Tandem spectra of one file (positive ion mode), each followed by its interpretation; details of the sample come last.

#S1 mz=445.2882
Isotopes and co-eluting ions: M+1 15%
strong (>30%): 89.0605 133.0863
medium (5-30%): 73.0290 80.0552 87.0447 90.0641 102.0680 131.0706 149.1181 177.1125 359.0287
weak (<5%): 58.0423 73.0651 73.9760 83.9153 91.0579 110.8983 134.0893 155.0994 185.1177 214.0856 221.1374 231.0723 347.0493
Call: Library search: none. No confident formula. Retention 1135 s. Collision energy 30.

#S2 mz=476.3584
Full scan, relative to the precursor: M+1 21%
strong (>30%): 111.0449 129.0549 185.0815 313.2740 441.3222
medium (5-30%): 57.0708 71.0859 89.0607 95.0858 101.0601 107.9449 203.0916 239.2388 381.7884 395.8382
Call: Ion formula probably C25H50NO7+. Retention 1137 s. Collision energy 30.
Annotated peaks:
  57.0708: C4H9+
  71.0859: C5H11+
  95.0858: C7H11+
  101.0601: C5H9O2+
  111.0449: C6H7O2+
  129.0549: C6H9O3+
  185.0815: C9H13O4+
  203.0916: C9H15O5+
  313.2740: C19H37O3+
  441.3222: C25H45O6+ (loss of H2O + NH3)

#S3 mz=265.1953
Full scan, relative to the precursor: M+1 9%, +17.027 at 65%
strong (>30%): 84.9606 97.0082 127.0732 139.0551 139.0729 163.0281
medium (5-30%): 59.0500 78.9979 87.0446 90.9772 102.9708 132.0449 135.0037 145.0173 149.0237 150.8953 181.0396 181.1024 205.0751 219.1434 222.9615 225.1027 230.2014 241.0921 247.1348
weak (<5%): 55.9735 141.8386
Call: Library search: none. No confident formula. Retention 1139 s. Collision energy 30.

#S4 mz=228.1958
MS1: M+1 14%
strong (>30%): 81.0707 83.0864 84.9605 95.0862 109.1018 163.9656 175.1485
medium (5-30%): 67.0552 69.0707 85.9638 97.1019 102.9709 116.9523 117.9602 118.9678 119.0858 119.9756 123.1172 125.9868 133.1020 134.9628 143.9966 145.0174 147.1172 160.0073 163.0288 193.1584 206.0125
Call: Composition C13H26NO2+; not identified further. Retention 1173 s. Collision energy 30.
Annotated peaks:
  67.0552: C5H7+
  69.0707: C5H9+
  81.0707: C6H9+
  83.0864: C6H11+
  95.0862: C7H11+
  97.1019: C7H13+
  109.1018: C8H13+
  119.0858: C9H11+
  123.1172: C9H15+
  133.1020: C10H13+ (loss of C3H13NO2)
  147.1172: C11H15+ (loss of C2H11NO2)
  175.1485: C13H19+ (loss of 2 H2O + NH3)
  193.1584: C13H21O+ (loss of H2O + NH3)

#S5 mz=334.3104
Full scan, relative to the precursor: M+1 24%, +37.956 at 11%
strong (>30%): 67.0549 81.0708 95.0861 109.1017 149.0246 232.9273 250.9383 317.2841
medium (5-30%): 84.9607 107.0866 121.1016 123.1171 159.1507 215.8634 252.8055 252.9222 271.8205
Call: Composition C22H40NO+; not identified further. A better scan would help confirm this. Retention 1242 s. Collision energy 30.
Annotated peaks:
  67.0549: C5H7+
  81.0708: C6H9+
  95.0861: C7H11+
  107.0866: C8H11+
  109.1017: C8H13+
  121.1016: C9H13+
  123.1171: C9H15+
  317.2841: C22H37O+ (loss of NH3)

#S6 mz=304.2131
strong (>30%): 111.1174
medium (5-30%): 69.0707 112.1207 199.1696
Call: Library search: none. No confident formula. The spectrum may be mixed. Retention 1246 s. Collision energy 30.

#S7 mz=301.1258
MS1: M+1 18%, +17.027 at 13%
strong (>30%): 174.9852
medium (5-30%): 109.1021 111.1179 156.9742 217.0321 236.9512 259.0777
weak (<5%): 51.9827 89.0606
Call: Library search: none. Tentative formulas, best first: C12H22NaO7+ (score 0.32, explains 47%); C18H21O2S+ (score 0.31, explains 47%). Retention 1256 s. Collision energy 30.

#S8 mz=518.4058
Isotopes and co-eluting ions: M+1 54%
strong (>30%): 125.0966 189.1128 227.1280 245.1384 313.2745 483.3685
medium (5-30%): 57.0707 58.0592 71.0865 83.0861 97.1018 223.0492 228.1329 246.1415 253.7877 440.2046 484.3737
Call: Ion formula probably C28H56NO7+. Retention 1281 s. Collision energy 30.
Annotated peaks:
  57.0707: C4H9+
  71.0865: C5H11+
  83.0861: C6H11+
  97.1018: C7H13+
  125.0966: C8H13O+
  189.1128: C9H17O4+
  227.1280: C12H19O4+
  245.1384: C12H21O5+
  313.2745: C19H37O3+
  483.3685: C28H51O6+ (loss of H2O + NH3)

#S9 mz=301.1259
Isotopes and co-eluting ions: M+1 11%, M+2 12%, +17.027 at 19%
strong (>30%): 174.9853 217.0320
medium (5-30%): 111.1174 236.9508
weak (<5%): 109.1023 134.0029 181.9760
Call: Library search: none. Tentative formulas, best first: C12H22NaO7+ (score 0.50, explains 69%); C18H21O2S+ (score 0.47, explains 69%). If right, neutral C12H22O7, [M+Na]+. Assuming C12H22NaO7+: fragments: 217.0320 C6H10NaO7+, 174.9853 C3H4NaO7+, 111.1174 C8H15+, 109.1023 C8H13+. Retention 1283 s. Collision energy 30.

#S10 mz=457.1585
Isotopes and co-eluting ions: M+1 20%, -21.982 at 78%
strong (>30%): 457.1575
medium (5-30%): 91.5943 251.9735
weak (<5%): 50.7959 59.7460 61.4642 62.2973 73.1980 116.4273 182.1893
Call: Ion formula probably C21H26N2NaO8+. This ion alone may not settle the call. Retention 1285 s. Collision energy 30.

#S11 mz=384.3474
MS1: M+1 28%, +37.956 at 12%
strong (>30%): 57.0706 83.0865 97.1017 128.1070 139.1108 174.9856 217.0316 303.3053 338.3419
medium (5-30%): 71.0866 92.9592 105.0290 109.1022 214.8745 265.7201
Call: Composition C23H46NO3+; not identified further. Retention 1287 s. Collision energy 30.
Annotated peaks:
  57.0706: C4H9+
  71.0866: C5H11+
  83.0865: C6H11+
  97.1017: C7H13+
  109.1022: C8H13+
  128.1070: C7H14NO+
  303.3053: C22H39+ (loss of CH7NO3)
  338.3419: C22H44NO+ (loss of CH2O2)
Chance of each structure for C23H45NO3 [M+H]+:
  Serinolamide A, CCCCCCCCCCCCCC=CCCC(=O)N(C)C(CO)COC, p=0.20
  other, p=0.80

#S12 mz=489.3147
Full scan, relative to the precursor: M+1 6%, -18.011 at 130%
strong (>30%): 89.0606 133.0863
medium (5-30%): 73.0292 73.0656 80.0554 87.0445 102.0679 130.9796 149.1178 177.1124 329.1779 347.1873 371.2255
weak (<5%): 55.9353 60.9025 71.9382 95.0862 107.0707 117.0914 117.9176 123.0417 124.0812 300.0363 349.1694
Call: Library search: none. No confident formula. Retention 1290 s. Collision energy 30.

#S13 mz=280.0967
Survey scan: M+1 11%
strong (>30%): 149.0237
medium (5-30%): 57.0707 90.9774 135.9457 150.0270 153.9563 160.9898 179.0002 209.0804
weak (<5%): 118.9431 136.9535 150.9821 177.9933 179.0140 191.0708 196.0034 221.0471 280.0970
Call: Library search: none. Tentative formulas, best first: C17H14NO3+ (score 0.18, explains 28%). Retention 1292 s. Collision energy 30.

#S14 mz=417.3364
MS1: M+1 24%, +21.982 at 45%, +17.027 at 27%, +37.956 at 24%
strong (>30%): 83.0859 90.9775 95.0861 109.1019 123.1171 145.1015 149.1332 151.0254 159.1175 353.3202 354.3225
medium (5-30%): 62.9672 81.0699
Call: Likely formula C27H44O3 ([M+H]+, ion C27H45O3+). Class: Steroids and steroid derivatives. Retention 1301 s. Collision energy 30.
Annotated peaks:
  81.0699: C6H9+
  83.0859: C6H11+
  95.0861: C7H11+
  109.1019: C8H13+
  123.1171: C9H15+
  145.1015: C11H13+
  149.1332: C11H17+
  159.1175: C12H15+
Chance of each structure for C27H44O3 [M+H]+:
  CC=C(CCC(C)C1CCC2C3CCC4(O)OC(=O)CC4(C)C3CCC12C)C(C)C, p=0.10
  CC(C)CCCC(C)C1CCC2C3CC(=O)OC4CC(=O)CCC4(C)C3CCC12C, p=0.06
  Secalciferol, C=C1CCC(O)CC1=CC=C1CCCC2(C)C1CCC2C(C)CCC(O)C(C)(C)O, p=0.05
  CC(C)CCCC(C)C1CCC2C3CC(=O)C4CC(=O)C(O)CC4(C)C3CCC12C, p=0.05
  CC(C)CCCC(C)C1CCC2C3CC=C4CC(O)CCC4(C(=O)O)C3CCC12C (in silico), p=0.04
  other, p=0.70

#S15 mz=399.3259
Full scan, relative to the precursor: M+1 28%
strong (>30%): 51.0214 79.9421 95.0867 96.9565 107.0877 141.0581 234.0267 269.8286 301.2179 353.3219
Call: Ion formula probably C27H43O2+. This ion alone may not settle the call. Some main peaks are unassigned, so the spectrum may be mixed. Retention 1301 s. Collision energy 30.

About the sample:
Source given for the study: Reticulitermes speratus
MS platform: Q Exactive
Run details: tissue: Primary king midgut content; isolate: PKMC_MT548; sex: male; organism: Reticulitermes speratus
Repository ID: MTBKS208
